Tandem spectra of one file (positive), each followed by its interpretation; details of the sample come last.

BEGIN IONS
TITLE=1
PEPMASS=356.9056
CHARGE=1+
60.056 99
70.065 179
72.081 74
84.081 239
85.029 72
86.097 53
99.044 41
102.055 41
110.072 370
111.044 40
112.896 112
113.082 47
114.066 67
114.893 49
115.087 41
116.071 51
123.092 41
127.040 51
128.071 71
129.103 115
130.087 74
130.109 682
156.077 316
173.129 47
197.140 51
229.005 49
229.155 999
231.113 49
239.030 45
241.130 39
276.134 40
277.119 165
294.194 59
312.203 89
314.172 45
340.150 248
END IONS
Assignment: By mass alone: 156.077 C6H10N3O2+, 130.087 C6H12NO2+, 129.103 C6H13N2O+, 128.071 C6H10NO2+, 127.040 C6H7O3+, 116.071 C5H10NO2+, 114.066 C4H8N3O+, 110.072 C5H8N3+, 86.097 C5H12N+, 85.029 C4H5O2+, 84.081 C5H10N+, 72.081 C4H10N+, 70.065 C4H8N+. Commonly read as 110.072 (histidine immonium), 84.081 (lysine or pipecolate immonium), 70.065 (proline immonium), though other structures fit. RT = 0.2 min

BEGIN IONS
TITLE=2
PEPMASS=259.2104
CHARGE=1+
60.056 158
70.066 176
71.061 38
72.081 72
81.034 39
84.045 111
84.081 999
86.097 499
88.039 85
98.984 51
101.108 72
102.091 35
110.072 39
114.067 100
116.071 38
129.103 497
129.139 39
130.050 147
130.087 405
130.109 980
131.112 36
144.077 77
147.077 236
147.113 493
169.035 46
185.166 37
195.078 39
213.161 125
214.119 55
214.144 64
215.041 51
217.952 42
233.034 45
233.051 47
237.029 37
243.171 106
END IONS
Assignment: The ion at 130.109 would be the monomer if this is a proton-bound dimer. RT = 0.3 min

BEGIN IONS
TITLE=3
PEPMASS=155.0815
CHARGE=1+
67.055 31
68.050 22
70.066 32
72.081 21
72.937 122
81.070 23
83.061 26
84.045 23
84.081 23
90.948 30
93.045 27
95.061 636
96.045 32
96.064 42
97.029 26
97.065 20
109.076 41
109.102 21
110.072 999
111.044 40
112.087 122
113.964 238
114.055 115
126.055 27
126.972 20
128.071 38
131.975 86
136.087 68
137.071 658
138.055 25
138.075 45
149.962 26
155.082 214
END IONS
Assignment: Ion C7H11N2O2+, likely [M+H]+ of C7H10N2O2; structure open. RT = 0.3 min

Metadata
Organism: Homo sapiens
MS platform: Q Exactive
Preparation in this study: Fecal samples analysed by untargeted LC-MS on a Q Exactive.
Material: feces
Clinical group: inflammatory bowel disease
Title: IBD Stool Samples Metabolomics
Accession: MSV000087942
